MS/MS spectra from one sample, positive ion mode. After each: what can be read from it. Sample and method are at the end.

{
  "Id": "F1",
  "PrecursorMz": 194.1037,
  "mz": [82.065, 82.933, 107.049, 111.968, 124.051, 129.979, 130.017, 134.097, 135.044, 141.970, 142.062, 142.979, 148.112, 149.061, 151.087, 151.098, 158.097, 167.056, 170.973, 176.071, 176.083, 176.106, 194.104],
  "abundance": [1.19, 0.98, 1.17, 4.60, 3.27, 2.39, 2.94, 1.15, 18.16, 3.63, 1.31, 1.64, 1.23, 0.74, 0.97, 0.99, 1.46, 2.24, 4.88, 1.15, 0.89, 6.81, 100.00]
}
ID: Best ion formula, uncertain: C8H12N5O+. This spectrum alone may not be enough to confirm it. tR 1.2 min.

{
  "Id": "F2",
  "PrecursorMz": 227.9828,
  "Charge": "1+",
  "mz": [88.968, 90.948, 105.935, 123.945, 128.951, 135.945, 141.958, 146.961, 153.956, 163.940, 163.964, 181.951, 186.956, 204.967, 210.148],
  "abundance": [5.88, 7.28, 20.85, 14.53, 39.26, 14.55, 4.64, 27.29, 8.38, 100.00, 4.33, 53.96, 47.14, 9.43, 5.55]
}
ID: Likely inorganic or metal-containing ion. (p = 0.80). tR 1.2 min.

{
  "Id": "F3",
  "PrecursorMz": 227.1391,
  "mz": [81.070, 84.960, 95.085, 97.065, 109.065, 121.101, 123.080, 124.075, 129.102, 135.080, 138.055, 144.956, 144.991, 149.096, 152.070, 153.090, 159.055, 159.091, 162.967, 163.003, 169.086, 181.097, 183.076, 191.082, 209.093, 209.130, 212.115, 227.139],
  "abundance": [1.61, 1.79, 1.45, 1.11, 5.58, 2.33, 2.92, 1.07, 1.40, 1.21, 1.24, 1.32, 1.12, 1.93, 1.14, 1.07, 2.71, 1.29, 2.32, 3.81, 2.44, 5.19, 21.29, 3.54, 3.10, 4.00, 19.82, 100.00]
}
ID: Likely formula C11H18N2O3 ([M+H]+, ion C11H19N2O3+). (p = 0.77). tR 1.3 min.
Assigned peaks: 81.070 = C6H9+ loss of C5H10N2O3 | 95.085 = C7H11+ loss of C4H8N2O3 | 97.065 = C6H9O+ loss of C5H10N2O2 | 109.065 = C7H9O+ loss of C4H10N2O2 | 121.101 = C9H13+ loss of C2H6N2O3 | 123.080 = C8H11O+ loss of C3H8N2O2 | 124.075 = C7H10NO+ loss of C4H9NO2 | 129.102 = C6H13N2O+ loss of C5H6O2 | 135.080 = C9H11O+ loss of C2H8N2O2 | 138.055 = C7H8NO2+ loss of C4H11NO | 149.096 = C10H13O+ loss of CH6N2O2 | 152.070 = C8H10NO2+ loss of C3H9NO | 153.090 = C9H13O2+ loss of C2H6N2O | 159.091 = C10H11N2+ loss of CH8O3 | 169.086 = C9H13O3+ loss of C2H6N2 | 181.097 = C9H13N2O2+ loss of C2H6O | 183.076 = C8H11N2O3+ loss of C3H8 | 212.115 = C10H16N2O3+• | 227.139 = C11H19N2O3+ (precursor)

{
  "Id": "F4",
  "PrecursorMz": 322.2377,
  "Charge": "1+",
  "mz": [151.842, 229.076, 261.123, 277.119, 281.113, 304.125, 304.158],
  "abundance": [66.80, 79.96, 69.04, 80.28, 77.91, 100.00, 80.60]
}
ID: Best ion formula, uncertain: C19H32NO3+. tR 1.4 min.

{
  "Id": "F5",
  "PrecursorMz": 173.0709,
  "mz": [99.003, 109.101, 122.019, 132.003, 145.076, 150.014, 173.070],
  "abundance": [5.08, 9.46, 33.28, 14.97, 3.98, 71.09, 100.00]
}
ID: Best ion formula, uncertain: C10H9N2O+. This spectrum alone may not be enough to confirm it. Some main peaks are unassigned, so the spectrum may be mixed. tR 1.5 min.

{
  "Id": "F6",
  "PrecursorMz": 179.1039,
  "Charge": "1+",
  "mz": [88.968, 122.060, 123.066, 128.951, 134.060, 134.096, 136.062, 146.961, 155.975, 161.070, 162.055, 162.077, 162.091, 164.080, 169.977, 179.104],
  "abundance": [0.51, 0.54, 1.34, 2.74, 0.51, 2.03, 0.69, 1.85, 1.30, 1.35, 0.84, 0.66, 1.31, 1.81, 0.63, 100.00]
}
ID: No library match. Formula: undetermined. Neutral losses: NH3 to 162.077. By mass alone: 162.077 C7H8N5+, 136.062 C5H6N5+, 134.096 C9H12N+, 123.066 C5H7N4+, 122.060 C7H8NO+. Possible markers: 136.062 (protonated adenine). tR 1.5 min.

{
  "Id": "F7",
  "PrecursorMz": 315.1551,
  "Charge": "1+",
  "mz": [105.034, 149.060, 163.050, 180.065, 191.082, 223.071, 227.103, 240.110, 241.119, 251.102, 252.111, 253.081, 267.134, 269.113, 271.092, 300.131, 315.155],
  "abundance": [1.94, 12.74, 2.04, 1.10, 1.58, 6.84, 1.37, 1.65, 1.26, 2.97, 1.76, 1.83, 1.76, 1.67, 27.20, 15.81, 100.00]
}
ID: Likely formula C14H22N2O6 ([M+H]+, ion C14H23N2O6+). (p = 0.77). tR 1.5 min.
Assigned peaks: 105.034 = C7H5O+ | 149.060 = C9H9O2+ loss of C5H14N2O4 | 163.050 = C8H7N2O2+ loss of C6H16O4 | 180.065 = C9H10NO3+ loss of C5H13NO3 | 227.103 = C10H15N2O4+ loss of C4H8O2 | 241.119 = C11H17N2O4+ loss of C3H6O2 | 251.102 = C12H15N2O4+ loss of C2H8O2 | 253.081 = C11H13N2O5+ loss of C3H10O | 267.134 = C13H19N2O4+ loss of CH4O2 | 269.113 = C12H17N2O5+ loss of C2H6O | 271.092 = C11H15N2O6+ loss of C3H8 | 300.131 = C13H20N2O6+• | 315.155 = C14H23N2O6+ (precursor)

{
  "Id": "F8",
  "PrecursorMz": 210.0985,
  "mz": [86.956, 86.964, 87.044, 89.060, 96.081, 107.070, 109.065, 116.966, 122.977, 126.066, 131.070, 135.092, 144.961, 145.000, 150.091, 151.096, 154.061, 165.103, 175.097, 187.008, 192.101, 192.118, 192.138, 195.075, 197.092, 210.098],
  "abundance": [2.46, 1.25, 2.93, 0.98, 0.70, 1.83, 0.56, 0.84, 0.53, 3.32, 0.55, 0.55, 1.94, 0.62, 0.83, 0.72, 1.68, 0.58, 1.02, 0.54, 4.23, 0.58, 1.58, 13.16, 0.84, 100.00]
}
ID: Best ion formula, uncertain: C8H12N5O2+. This spectrum alone may not be enough to confirm it. (p = 0.82). tR 1.6 min.
Assigned peaks: 87.044 = C4H7O2+ loss of C4H5N5 | 96.081 = C6H10N+ loss of C2H2N4O2 | 126.066 = C5H8N3O+ loss of C3H4N2O | 154.061 = C6H8N3O2+ loss of C2H4N2 | 195.075 = C7H9N5O2+• | 210.098 = C8H12N5O2+ (precursor)
Candidates for C8H11N5O2 [M+H]+, with the chance of each: 8-hydroxy-6-imino-1,3,9-trimethylpurin-2-one, Cn1c(=N)c2nc(O)n(C)c2n(C)c1=O (5%) | 2-amino-6-methoxy-7,9-dimethylpurin-8-one, COc1nc(N)nc2c1n(C)c(=O)n2C (4%) | 8-Aminocaffeine, Cn1c(=O)c2c(nc(N)n2C)n(C)c1=O (3%) | other (88%)

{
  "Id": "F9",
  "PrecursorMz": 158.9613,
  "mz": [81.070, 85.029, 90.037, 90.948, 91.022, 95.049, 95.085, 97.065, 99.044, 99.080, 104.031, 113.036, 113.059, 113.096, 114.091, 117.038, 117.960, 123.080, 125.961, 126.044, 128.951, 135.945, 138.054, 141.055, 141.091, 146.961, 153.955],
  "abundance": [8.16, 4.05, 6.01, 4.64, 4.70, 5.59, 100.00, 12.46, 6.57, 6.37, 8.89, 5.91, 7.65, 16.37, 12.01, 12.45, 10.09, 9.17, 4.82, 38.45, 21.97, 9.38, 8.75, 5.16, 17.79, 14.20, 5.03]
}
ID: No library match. Formula: undetermined. Neutral losses: CH2O to 128.951. tR 1.6 min.

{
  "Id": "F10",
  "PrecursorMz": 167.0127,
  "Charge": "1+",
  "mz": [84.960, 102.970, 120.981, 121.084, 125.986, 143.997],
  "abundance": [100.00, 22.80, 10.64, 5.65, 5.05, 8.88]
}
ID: Likely inorganic or metal-containing ion. (p = 0.80). tR 1.6 min.

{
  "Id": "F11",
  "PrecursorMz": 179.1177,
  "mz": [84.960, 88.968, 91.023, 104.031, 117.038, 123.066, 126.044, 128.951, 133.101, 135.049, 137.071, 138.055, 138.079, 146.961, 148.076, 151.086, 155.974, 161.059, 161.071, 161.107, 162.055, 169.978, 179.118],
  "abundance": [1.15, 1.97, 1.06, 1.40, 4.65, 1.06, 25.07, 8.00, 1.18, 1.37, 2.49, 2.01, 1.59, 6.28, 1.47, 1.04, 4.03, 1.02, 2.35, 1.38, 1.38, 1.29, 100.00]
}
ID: Best ion formula, uncertain: C10H15N2O+. This scan alone may not settle the call. tR 1.7 min.

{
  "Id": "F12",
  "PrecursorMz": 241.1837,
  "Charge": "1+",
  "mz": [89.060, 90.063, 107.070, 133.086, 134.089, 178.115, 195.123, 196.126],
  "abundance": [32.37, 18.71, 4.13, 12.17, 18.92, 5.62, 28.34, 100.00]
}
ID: The ion is C10H26NO5+. What was isolated is the M+1 isotope of that ion. tR 1.7 min.

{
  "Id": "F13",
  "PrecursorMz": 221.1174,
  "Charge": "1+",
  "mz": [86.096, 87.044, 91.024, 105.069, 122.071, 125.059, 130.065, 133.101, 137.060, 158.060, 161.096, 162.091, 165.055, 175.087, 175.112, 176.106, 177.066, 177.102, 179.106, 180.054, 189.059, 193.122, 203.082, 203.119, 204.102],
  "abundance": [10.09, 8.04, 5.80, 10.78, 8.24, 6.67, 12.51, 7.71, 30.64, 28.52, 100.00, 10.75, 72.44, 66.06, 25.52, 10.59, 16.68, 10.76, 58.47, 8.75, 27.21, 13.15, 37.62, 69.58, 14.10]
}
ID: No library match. Formula: undetermined. Neutral losses: C2H2O to 179.106, CH2O2 to 175.112, C4H8 to 165.055, C2H4O2 to 161.096. By mass alone: 137.060 C8H9O2+, 133.101 C10H13+, 125.059 C7H9O2+, 105.069 C8H9+, 87.044 C4H7O2+, 86.096 C5H12N+. tR 1.7 min.

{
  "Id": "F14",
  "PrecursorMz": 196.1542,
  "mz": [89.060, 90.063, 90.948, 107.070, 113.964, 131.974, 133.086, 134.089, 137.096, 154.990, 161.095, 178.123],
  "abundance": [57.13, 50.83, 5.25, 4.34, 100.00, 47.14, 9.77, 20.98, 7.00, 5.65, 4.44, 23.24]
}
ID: Best ion formula, uncertain: C8H22NO4+. This scan alone may not settle the call. Some main peaks are unassigned, so the spectrum may be mixed. tR 1.7 min.

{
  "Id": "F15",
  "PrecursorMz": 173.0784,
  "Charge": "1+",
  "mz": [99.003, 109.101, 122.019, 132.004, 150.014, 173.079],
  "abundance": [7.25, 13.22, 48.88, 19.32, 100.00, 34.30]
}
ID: Best ion formula, uncertain: C6H14NaO4+. This spectrum alone may not be enough to confirm it. Some main peaks are unassigned, so the spectrum may be mixed. tR 1.8 min.

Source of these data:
Source given for the study: environmental samples
Instrument: Q Exactive
Preparation in this study: PPL solid-phase extraction of seawater DOM acidified to different pH; non-targeted LC-MS/MS on Q Exactive.
Setting: coastal pier, seawater
Material: seawater dissolved organic matter
Treatment: sample pH 4 before extraction
Extract: PPL solid-phase extraction at pH 4
Dataset: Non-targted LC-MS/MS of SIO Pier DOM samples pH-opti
